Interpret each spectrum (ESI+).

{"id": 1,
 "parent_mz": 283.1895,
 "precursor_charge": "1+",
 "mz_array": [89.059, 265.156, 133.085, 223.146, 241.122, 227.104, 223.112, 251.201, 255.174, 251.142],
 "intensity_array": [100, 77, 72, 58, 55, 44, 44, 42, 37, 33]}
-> Tentative composition C16H27O4+. RT = 580 s

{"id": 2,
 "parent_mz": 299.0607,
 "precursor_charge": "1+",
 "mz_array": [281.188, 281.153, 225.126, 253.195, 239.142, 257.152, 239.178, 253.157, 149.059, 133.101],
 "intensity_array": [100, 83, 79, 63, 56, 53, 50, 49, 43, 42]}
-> Unknown. RT = 581 s

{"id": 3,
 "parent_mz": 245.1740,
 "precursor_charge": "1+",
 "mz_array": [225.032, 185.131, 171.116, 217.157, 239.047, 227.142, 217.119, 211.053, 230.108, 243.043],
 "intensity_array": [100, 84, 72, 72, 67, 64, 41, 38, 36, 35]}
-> Tentative composition C13H25O4+. This spectrum alone may not be enough to confirm it. RT = 572 s

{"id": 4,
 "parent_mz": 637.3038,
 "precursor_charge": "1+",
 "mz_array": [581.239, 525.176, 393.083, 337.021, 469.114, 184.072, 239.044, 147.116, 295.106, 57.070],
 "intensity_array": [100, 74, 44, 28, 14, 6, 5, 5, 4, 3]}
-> [M+H]+ of C33H50O8P2; best candidate, uncertain: CC(C)(C)c1ccc(OP2(=O)OCC3(CO2)COP(=O)(Oc2ccc(C(C)(C)C)cc2C(C)(C)C)OC3)c(C(C)(C)C)c1. Confidence 0.64. RT = 630 s.
Assigned peaks: 581.239 C29H43O8P2+ (loss of C4H8) | 525.176 C25H35O8P2+ (loss of C8H16) | 469.114 C21H27O8P2+ (loss of C12H24) | 393.083 C15H23O8P2+ | 337.021 C11H15O8P2+ | 295.106 C8H25O7P2+ | 147.116 C11H15+
Possible structures for C33H50O8P2 [M+H]+ (probability): CC(C)(C)c1ccc(OP2(=O)OCC3(CO2)COP(=O)(Oc2ccc(C(C)(C)C)cc2C(C)(C)C)OC3)c(C(C)(C)C)c1, p=0.64 | not listed, p=0.36

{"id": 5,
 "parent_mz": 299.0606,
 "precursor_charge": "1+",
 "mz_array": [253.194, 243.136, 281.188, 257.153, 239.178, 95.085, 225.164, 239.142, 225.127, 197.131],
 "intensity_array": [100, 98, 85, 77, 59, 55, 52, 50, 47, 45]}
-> Low-mass fragments fit 95.085 C7H11+. RT = 614 s

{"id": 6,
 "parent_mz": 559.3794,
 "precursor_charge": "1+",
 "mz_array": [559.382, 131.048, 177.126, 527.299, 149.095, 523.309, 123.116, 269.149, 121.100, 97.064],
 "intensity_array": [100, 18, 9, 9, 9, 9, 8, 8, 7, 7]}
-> Low-mass fragments fit 149.095 C10H13O+, 123.116 C9H15+, 121.100 C9H13+, 97.064 C6H9O+. RT = 623 s

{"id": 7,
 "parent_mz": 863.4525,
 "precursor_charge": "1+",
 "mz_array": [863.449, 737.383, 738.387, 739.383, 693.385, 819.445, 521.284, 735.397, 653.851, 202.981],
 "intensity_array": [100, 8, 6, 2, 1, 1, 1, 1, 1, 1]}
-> Tentative composition C47H68NaO13+. Another ion of the same compound would help confirm this. RT = 634 s

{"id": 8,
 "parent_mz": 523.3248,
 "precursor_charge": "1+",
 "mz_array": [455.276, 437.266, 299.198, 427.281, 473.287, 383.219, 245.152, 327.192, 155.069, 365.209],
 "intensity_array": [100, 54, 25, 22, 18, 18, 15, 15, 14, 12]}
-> Ion C29H47O8+, likely [M+H]+ of C29H46O8; structure open. Confidence 0.88. RT = 627 s.
Assigned peaks: 473.287 C28H41O6+ (loss of CH6O2) | 455.276 C28H39O5+ (loss of CH8O3) | 437.266 C28H37O4+ (loss of CH10O4) | 427.281 C27H39O4+ (loss of C2H8O4) | 299.198 C20H27O2+ | 245.152 C16H21O2+ | 155.069 C8H11O3+

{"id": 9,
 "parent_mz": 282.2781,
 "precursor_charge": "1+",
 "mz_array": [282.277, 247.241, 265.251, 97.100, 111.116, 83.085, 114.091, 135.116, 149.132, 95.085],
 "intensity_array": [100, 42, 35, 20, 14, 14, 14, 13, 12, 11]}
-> A weak lead: FA 18:1 amide, C18H35NO, [M+H]+. Confidence 0.53. RT = 634 s.
Assigned peaks: 282.277 C18H36NO+ precursor | 265.251 C18H33O+ (loss of NH3) | 247.241 C18H31+ (loss of H2O + NH3) | 149.132 C11H17+ (loss of C7H19NO) | 135.116 C10H15+ (loss of C8H21NO) | 114.091 C6H12NO+ (loss of C12H24) | 111.116 C8H15+ (loss of C10H21NO) | 97.100 C7H13+ (loss of C11H23NO) | 95.085 C7H11+ (loss of C11H25NO) | 83.085 C6H11+ (loss of C12H25NO)

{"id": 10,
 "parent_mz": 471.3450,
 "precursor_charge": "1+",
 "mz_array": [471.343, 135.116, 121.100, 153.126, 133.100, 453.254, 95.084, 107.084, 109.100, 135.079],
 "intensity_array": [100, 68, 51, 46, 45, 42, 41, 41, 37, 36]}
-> Ion C30H47O4+, likely [M+H]+ of C30H46O4; structure open. Confidence 0.84. RT = 571 s.
Assigned peaks: 471.343 C30H47O4+ precursor | 153.126 C10H17O+ | 135.116 C10H15+ | 135.079 C9H11O+ | 133.100 C10H13+ | 121.100 C9H13+ | 109.100 C8H13+ | 107.084 C8H11+ | 95.084 C7H11+
Possible structures for C30H46O4 [M+H]+ (probability): 11-Keto-beta-boswellic acid, CC1CCC2(C)CCC3(C)C(=CC(=O)C4C5(C)CCC(O)C(C)(C(=O)O)C5CCC43C)C2C1C, p=0.06 | Nigranoic acid, C=C(C)C1CCC2C3(C)CCC(C(C)CCC=C(C)C(=O)O)C3(C)CCC23CC13CCC(=O)O, p=0.04 | not listed, p=0.90

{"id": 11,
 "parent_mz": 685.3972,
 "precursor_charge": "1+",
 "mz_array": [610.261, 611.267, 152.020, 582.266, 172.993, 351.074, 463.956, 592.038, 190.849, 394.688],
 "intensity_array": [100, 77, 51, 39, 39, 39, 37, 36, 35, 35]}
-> Tentative composition C36H63O8P2+. Another ion of the same compound would help confirm this. RT = 604 s

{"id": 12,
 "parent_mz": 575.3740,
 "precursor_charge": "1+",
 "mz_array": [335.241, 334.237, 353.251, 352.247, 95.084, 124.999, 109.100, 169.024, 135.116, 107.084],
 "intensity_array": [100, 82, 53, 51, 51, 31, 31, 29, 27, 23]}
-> [M+Na]+ of C28H56O10; a weak lead is CCCCCCCCCCCC(=O)OCCOCCOCCOCCOCCOCCOCCOCCO or something close to it. Likely class: Fatty Acyls. Another ion of the same compound would help confirm this. Confidence 0.70. RT = 588 s.
Assigned peaks: 353.251 C17H37O7+ | 335.241 C17H35O6+ | 135.116 C10H15+ | 109.100 C8H13+ | 107.084 C8H11+ | 95.084 C7H11+

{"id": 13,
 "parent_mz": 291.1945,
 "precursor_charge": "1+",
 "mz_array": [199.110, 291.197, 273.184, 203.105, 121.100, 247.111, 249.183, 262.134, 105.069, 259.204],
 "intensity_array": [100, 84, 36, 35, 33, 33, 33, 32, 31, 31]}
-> Composition C18H27O3+; not identified further. Confidence 0.96. RT = 599 s.
Assigned peaks: 249.183 C16H25O2+ (loss of C2H2O) | 203.105 C13H15O2+ (loss of C5H12O) | 121.100 C9H13+ (loss of C9H14O3) | 105.069 C8H9+ (loss of C10H18O3)

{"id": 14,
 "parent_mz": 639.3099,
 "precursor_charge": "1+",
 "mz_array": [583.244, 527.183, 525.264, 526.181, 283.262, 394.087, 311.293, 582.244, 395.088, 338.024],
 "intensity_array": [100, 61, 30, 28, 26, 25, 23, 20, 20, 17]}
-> Tentative composition C33H51O8P2+. What was isolated is the M+2 isotope of that ion. RT = 630 s

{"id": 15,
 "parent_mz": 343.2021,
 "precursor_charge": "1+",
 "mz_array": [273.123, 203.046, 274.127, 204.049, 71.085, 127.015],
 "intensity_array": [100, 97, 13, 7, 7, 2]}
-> Ion C18H32O4P+, likely [M+H]+ of C18H31O4P; structure open. Likely class: Organic phosphoric acids and derivatives. Confidence 0.89. RT = 603 s.
Assigned peaks: 273.123 C13H22O4P+ (loss of C5H10) | 203.046 C8H12O4P+ (loss of C10H20) | 71.085 C5H11+
Possible structures for C18H31O4P [M+H]+ (probability): CCC(C)(C)c1ccc(OP(=O)(OC)OC)c(C(C)(C)CC)c1 (in silico), p=0.20 | not listed, p=0.80

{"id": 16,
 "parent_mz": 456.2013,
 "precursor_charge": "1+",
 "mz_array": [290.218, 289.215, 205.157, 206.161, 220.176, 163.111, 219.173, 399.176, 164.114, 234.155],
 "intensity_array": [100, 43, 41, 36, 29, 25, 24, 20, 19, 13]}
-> Tentative composition C26H34NO2S2+. This scan alone may not settle the call. Some main peaks are unassigned, so the spectrum may be mixed. RT = 631 s

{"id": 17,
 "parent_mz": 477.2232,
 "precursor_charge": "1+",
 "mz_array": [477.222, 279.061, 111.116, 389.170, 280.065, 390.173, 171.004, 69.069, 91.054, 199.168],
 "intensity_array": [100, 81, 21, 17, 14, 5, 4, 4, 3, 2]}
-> [M+Na]+ of C27H34O6; a weak lead is CC(C)C(=O)OCC(C)(C)C(OC(=O)c1ccccc1C(=O)OCc1ccccc1)C(C)C or something close to it. Likely class: Benzene and substituted derivatives. Confidence 0.56. RT = 624 s.
Assigned peaks: 477.222 C27H34NaO6+ precursor | 389.170 C23H26NaO4+ (loss of C4H8O2) | 279.061 C15H12NaO4+ (loss of C12H22O2) | 111.116 C8H15+ | 69.069 C5H9+
Possible structures for C27H34O6 [M+Na]+ (probability): CC(C)C(=O)OCC(C)(C)C(OC(=O)c1ccccc1C(=O)OCc1ccccc1)C(C)C, p=0.56 | CCCC(=O)OCC(C)(C)C(OC(=O)c1ccccc1C(=O)OCc1ccccc1)C(C)C, p=0.08 | CC(C)C(=O)OC(C(C)C)C(C)(C)COC(=O)c1ccccc1C(=O)OCc1ccccc1 (in silico), p=0.03 | not listed, p=0.33

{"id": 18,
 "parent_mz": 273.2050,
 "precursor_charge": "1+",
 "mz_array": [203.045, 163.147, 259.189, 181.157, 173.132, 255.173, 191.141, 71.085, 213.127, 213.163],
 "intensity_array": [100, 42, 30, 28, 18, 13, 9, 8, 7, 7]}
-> Ion C15H29O4+, likely [M+H]+ of C15H28O4; structure open. This scan alone may not settle the call. Confidence 0.92. RT = 591 s.
Assigned peaks: 259.189 C14H27O4+ (loss of CH2) | 191.141 C13H19O+ (loss of C2H10O3) | 181.157 C12H21O+ (loss of C3H8O3) | 173.132 C13H17+ (loss of C2H12O4) | 163.147 C12H19+ (loss of C3H10O4) | 71.085 C5H11+

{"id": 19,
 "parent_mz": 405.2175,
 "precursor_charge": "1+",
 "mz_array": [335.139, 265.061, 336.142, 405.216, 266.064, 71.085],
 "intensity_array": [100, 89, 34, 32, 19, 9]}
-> Ion C23H34O4P+, likely [M+H]+ of C23H33O4P; structure open. Likely class: Organic phosphoric acids and derivatives. Confidence 0.87. RT = 636 s.
Assigned peaks: 405.216 C23H34O4P+ precursor | 335.139 C18H24O4P+ (loss of C5H10) | 265.061 C13H14O4P+ (loss of C10H20) | 71.085 C5H11+
Possible structures for C23H33O4P [M+H]+ (probability): CCC(C)(C)c1ccc(OP(=O)(OC)Oc2ccc(C(C)(C)CC)cc2)cc1 (in silico), p=0.17 | not listed, p=0.83

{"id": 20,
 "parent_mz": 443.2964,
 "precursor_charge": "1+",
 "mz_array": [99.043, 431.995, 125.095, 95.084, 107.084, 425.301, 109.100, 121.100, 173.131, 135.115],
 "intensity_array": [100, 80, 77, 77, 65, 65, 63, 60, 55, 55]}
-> Ion C22H44NaO7+, likely [M+Na]+ of C22H44O7; structure open. This scan alone may not settle the call. Confidence 0.71. RT = 590 s.
Assigned peaks: 173.131 C13H17+ | 135.115 C10H15+ | 125.095 C8H13O+ | 121.100 C9H13+ | 109.100 C8H13+ | 107.084 C8H11+ | 99.043 C5H7O2+ | 95.084 C7H11+
Possible structures for C22H44O7 [M+Na]+ (probability): 3,6,9,12,15-Pentaoxaheptacosanoicacid, CCCCCCCCCCCCOCCOCCOCCOCCOCC(=O)O, p=0.33 | not listed, p=0.67

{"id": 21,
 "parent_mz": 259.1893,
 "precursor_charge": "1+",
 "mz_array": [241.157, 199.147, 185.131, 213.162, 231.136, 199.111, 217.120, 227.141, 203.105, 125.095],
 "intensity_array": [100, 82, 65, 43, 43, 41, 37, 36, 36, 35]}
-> Composition C14H27O4+; not identified further. This scan alone may not settle the call. RT = 574 s

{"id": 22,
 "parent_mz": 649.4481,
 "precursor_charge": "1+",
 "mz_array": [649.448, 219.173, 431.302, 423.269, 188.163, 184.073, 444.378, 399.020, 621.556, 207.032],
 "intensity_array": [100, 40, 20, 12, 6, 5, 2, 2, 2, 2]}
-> Ion C32H66NaO11+, likely [M+Na]+ of C32H66O11; structure open. Likely class: Organooxygen compounds. Another ion of the same compound would help confirm this. Confidence 0.84. RT = 601 s.
Assigned peaks: 649.448 C32H66NaO11+ precursor | 219.173 C15H23O+ | 184.073 C9H12O4+•

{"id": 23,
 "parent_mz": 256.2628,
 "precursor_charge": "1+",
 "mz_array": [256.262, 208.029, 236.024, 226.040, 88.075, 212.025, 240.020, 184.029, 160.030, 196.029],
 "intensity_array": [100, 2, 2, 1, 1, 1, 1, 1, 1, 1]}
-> Tentative composition C16H34NO+. This scan alone may not settle the call. RT = 629 s

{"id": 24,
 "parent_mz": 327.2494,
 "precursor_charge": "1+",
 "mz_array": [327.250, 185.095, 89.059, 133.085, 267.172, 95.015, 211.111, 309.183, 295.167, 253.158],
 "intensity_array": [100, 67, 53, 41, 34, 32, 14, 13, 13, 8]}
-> Low-mass fragments fit 133.085 C6H13O3+, 89.059 C4H9O2+. Often a marker: 133.085 (polyethylene glycol unit), 89.059 (polyethylene glycol unit); isomers are possible. RT = 592 s

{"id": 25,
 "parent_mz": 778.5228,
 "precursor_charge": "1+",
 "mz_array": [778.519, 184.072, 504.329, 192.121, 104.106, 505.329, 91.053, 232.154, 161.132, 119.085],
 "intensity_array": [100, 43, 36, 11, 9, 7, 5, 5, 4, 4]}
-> Low-mass fragments fit 104.106 C5H14NO+, 91.053 C7H7+. Often a marker: 104.106 (choline); isomers are possible. RT = 614 s

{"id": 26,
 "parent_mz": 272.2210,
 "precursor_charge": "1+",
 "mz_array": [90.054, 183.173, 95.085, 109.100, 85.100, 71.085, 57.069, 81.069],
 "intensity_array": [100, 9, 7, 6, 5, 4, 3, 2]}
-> Likely 2-(dodecanoylamino)propanoic acid, CCCCCCCCCCCC(=O)NC(C)C(=O)O or a close isomer (C15H29NO3, [M+H]+). Likely class: Carboxylic acids and derivatives. Confidence 0.83. RT = 568 s.
Assigned peaks: 183.173 C12H23O+ (loss of C3H7NO2) | 109.100 C8H13+ (loss of C7H17NO3) | 95.085 C7H11+ (loss of C8H19NO3) | 90.054 C3H8NO2+ (loss of C12H22O) | 85.100 C6H13+ (loss of C9H17NO3)
Possible structures for C15H29NO3 [M+H]+ (probability): 2-(dodecanoylamino)propanoic acid, CCCCCCCCCCCC(=O)NC(C)C(=O)O, p=0.41 | N-Dodecanoyl-N-methylglycine, CCCCCCCCCCCC(=O)N(C)CC(=O)O, p=0.17 | not listed, p=0.42

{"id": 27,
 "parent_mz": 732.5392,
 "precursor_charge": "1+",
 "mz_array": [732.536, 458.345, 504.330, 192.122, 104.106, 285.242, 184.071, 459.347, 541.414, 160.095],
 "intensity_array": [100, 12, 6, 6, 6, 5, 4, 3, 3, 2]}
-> Low-mass fragments fit 160.095 C7H14NO3+, 104.106 C5H14NO+. Often a marker: 104.106 (choline); isomers are possible. RT = 633 s

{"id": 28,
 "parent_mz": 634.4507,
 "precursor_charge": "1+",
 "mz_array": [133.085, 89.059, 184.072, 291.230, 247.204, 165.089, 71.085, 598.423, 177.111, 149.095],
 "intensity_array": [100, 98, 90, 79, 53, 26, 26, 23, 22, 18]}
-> Low-mass fragments fit 149.095 C10H13O+, 133.085 C6H13O3+, 89.059 C4H9O2+, 71.085 C5H11+. Often a marker: 133.085 (polyethylene glycol unit), 89.059 (polyethylene glycol unit); isomers are possible. RT = 594 s

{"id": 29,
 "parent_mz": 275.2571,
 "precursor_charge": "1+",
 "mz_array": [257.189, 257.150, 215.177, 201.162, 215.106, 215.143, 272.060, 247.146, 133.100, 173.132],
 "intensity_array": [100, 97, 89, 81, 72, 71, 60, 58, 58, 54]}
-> Composition C16H35O3+; not identified further. This scan alone may not settle the call. RT = 612 s

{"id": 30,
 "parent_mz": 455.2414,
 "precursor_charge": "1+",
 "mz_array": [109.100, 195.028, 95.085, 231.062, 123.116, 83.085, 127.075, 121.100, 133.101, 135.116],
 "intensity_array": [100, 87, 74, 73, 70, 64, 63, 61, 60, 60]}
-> Tentative composition C27H35O6+. Confidence 0.58. RT = 624 s.
Assigned peaks: 195.028 C9H7O5+ | 135.116 C10H15+ | 133.101 C10H13+ | 127.075 C7H11O2+ | 123.116 C9H15+ | 121.100 C9H13+ | 109.100 C8H13+ | 95.085 C7H11+ | 83.085 C6H11+

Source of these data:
Source given for the study: environmental samples
MS platform: LTQ Orbitrap Elite
Study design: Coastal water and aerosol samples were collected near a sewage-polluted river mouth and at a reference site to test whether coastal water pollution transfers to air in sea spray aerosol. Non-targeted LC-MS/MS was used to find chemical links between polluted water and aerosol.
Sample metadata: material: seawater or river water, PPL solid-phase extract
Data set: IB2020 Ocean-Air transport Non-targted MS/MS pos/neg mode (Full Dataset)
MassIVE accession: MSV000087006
